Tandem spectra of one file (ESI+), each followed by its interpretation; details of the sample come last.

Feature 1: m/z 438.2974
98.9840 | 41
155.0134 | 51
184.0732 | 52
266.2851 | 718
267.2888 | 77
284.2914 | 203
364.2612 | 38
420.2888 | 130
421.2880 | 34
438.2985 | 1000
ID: Ion formula C21H45NO6P+; adduct and structure open. A better scan would help confirm this. Retention 8.0 min.

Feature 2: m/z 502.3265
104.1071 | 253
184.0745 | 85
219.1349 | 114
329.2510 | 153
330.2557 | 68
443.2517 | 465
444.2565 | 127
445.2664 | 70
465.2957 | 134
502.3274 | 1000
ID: Ion C24H50NNaO6P+, likely [M+Na]+ of C24H50NO6P; structure open. Class: Glycerophospholipids. Retention 8.1 min.
Annotated peaks: 104.1071 C5H14NO+; 443.2517 C21H41NaO6P+; 445.2664 C21H43NaO6P+; 502.3274 precursor

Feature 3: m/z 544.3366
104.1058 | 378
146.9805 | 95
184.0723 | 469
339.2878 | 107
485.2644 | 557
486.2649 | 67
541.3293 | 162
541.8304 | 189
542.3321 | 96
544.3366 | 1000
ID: A weak lead: LPC 18:1, C26H52NO7P, [M+Na]+. A better scan would help confirm this. Retention 8.2 min.
Annotated peaks: 104.1058 C5H14NO+; 146.9805 C2H5NaO4P+; 339.2878 C21H39O3+; 485.2644 C23H43NaO7P+

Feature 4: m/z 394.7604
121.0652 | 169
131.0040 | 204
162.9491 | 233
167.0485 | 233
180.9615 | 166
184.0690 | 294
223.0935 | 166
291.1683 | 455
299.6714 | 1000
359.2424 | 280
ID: No confident match or formula. Retention 8.7 min.

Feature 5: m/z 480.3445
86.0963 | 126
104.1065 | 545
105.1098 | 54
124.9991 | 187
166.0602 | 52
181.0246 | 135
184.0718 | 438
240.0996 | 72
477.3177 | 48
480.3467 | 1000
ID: Low-mass fragments fit 104.1065 C5H14NO+, 86.0963 C5H12N+. Retention 8.2 min.

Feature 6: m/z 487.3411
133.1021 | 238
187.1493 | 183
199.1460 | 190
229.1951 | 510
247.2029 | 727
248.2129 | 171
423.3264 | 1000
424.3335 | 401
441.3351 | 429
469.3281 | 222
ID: Ion formula C30H47O5+; adduct and structure open. This ion alone may not settle the call. Retention 8.3 min.

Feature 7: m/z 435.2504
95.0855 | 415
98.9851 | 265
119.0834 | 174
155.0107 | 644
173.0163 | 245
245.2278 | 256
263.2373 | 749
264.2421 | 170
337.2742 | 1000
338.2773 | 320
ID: Ion formula C21H40O7P+; adduct and structure open. A better scan would help confirm this. Retention 8.2 min.

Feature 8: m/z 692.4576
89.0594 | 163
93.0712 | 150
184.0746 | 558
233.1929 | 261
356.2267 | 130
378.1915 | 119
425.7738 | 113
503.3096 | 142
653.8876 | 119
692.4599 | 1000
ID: Low-mass fragments fit 89.0594 C4H9O2+. Retention 8.8 min.

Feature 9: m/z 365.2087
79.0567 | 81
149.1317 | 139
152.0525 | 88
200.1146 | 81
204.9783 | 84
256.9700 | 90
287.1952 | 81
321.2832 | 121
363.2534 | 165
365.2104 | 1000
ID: Low-mass fragments fit 149.1317 C11H17+. Retention 8.0 min.

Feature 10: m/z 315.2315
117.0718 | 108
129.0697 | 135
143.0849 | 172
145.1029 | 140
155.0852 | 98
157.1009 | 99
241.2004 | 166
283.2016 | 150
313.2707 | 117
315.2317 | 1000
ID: Low-mass fragments fit 157.1009 C12H13+, 155.0852 C12H11+, 143.0849 C11H11+, 129.0697 C10H9+. Retention 7.8 min.

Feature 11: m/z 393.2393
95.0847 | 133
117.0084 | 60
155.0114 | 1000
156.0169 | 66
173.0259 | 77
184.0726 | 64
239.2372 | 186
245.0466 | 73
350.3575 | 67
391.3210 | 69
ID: Ion formula probably C19H38O6P+. A better scan would help confirm this. Retention 8.6 min.

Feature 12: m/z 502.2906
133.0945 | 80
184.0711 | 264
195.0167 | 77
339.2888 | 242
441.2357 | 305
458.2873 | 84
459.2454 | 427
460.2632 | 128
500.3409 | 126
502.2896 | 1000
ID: A weak lead: LPE 18:1, C23H46NO7P, [M+Na]+. Retention 8.0 min.

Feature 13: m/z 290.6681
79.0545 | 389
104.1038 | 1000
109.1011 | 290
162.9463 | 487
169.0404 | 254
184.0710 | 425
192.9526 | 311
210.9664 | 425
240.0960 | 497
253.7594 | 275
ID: Low-mass fragments fit 79.0545 C6H7+. Retention 8.7 min.

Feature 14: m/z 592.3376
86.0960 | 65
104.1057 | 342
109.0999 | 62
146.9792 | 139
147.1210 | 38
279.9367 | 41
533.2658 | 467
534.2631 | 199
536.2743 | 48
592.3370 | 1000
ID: Ion formula probably C30H52NNaO7P+. Retention 7.8 min.

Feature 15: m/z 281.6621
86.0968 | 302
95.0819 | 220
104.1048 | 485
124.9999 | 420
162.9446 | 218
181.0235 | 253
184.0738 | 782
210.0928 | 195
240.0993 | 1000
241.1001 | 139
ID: Not annotated. Retention 8.5 min.

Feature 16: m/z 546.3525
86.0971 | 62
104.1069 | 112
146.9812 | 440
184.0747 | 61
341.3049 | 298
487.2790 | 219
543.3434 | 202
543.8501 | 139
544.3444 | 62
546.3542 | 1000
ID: Probably LPC 18:0, C26H54NO7P, as [M+Na]+. Retention 8.5 min.
Annotated peaks: 86.0971 C5H12N+; 104.1069 C5H14NO+; 146.9812 C2H5NaO4P+; 184.0747 C12H10NO+; 341.3049 C21H41O3+; 487.2790 C23H45NaO7P+; 546.3542 precursor

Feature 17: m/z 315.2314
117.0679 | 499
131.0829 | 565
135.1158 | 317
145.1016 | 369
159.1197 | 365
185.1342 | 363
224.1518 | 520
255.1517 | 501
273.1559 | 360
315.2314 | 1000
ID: Ion formula probably C21H31O2+. Some main peaks are unassigned, so the spectrum may be mixed. Retention 8.8 min.

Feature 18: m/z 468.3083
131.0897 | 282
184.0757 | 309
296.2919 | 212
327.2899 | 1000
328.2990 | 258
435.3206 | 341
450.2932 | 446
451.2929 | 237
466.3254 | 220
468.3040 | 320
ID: Ion formula probably C22H47NO7P+. Retention 8.2 min.

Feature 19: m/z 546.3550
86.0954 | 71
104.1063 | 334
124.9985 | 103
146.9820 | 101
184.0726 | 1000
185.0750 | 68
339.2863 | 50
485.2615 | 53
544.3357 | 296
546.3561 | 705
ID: Probably LPC 20:3, C28H52NO7P, as [M+H]+. Retention 8.0 min.
Annotated peaks: 86.0954 C5H12N+; 104.1063 C5H14NO+; 184.0726 C5H15NO4P+; 546.3561 precursor

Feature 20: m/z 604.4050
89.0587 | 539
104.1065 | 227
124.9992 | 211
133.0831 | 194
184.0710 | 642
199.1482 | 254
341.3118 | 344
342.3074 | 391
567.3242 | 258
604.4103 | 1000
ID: Low-mass fragments fit 104.1065 C5H14NO+. Retention 8.9 min.

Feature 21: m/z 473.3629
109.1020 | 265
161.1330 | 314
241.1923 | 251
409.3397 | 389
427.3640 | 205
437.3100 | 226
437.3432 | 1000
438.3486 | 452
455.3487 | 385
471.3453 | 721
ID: Ion C30H49O4+, likely [M+H]+ of C30H48O4; structure open. Retention 8.5 min.

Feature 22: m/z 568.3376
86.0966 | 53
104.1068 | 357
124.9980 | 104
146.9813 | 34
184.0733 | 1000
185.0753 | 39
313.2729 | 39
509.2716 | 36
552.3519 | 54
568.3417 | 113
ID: Probably LPC 22:6, C30H50NO7P, as [M+H]+. Retention 7.8 min.
Annotated peaks: 86.0966 C5H12N+; 104.1068 C5H14NO+; 184.0733 C5H15NO4P+; 568.3417 precursor

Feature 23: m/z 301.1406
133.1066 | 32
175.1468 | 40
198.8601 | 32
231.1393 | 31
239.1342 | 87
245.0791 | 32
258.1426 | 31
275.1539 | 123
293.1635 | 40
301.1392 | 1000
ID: Ion formula probably C16H22NaO4+. Retention 8.4 min.

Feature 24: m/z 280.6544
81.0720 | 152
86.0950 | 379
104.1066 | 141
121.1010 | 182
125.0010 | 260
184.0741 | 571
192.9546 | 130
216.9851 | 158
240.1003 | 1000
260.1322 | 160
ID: Likely inorganic or metal-containing ion. A better scan would help confirm this. Retention 7.9 min.

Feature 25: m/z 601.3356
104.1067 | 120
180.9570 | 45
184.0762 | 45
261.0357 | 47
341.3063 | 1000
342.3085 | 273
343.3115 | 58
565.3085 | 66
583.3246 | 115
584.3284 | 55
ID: Ion formula C27H54O12P+; adduct and structure open. A better scan would help confirm this. Retention 8.7 min.

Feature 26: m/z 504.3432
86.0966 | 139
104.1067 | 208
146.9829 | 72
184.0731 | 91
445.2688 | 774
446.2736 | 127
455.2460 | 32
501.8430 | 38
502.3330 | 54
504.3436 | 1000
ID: A weak lead: LPC 18:1, C26H52NO7P, [M+H-H2O]+. Retention 8.0 min.
Annotated peaks: 86.0966 C5H12N+; 104.1067 C5H14NO+; 146.9829 C4H4O4P+; 184.0731 C5H15NO4P+; 445.2688 C23H42O6P+; 504.3436 precursor

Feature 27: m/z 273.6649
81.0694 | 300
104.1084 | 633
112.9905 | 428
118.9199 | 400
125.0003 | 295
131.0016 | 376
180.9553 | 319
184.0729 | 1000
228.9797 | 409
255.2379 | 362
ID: Likely inorganic or metal-containing ion. A better scan would help confirm this. Retention 8.3 min.

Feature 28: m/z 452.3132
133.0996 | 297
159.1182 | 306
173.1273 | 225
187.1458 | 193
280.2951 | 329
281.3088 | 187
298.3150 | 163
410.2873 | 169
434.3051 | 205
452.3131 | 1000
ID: Ion formula probably C22H47NO6P+. A better scan would help confirm this. Retention 8.4 min.

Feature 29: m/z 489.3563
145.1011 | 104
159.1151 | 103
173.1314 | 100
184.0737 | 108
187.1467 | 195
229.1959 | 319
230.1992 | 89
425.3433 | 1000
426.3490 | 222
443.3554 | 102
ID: Ion C30H49O5+, likely [M+H]+ of C30H48O5; structure open. Retention 8.6 min.

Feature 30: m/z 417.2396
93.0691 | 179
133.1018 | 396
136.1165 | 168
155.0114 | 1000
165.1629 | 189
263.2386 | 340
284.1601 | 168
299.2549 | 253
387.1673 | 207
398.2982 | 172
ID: Ion formula probably C21H38O6P+. Retention 8.2 min.

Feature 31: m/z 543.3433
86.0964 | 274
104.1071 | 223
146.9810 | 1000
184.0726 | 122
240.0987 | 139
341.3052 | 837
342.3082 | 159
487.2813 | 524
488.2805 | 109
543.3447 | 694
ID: Low-mass fragments fit 104.1071 C5H14NO+, 86.0964 C5H12N+. Retention 8.5 min.

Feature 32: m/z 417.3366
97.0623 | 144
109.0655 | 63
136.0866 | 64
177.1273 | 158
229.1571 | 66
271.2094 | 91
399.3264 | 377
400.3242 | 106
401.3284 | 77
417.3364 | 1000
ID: Ion C27H45O3+, likely [M+H]+ of C27H44O3; structure open. Retention 8.1 min.

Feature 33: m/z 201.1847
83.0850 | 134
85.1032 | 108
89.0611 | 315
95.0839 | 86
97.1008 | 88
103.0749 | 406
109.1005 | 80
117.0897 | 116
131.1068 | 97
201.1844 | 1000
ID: Ion formula C12H25O2+; adduct and structure open. Class: Fatty Acyls. A better scan would help confirm this. Retention 8.4 min.
Annotated peaks: 83.0850 C6H11+; 97.1008 C7H13+; 103.0749 C5H11O2+; 109.1005 C8H13+; 117.0897 C6H13O2+; 131.1068 C7H15O2+; 201.1844 precursor

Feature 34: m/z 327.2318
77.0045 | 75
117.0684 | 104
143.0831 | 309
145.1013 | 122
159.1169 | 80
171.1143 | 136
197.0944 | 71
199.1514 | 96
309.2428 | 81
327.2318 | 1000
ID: Ion formula probably C22H31O2+. Retention 8.5 min.

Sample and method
Source: Homo sapiens
Instrument: maXis 4G
Preparation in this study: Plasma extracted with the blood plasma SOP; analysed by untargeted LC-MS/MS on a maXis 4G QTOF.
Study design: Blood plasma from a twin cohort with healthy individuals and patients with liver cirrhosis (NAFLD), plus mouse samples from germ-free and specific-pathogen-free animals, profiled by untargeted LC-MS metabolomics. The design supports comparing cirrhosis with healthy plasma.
Clinical group: healthy
Material: blood plasma
Data set: Nobel twin study blood plasma
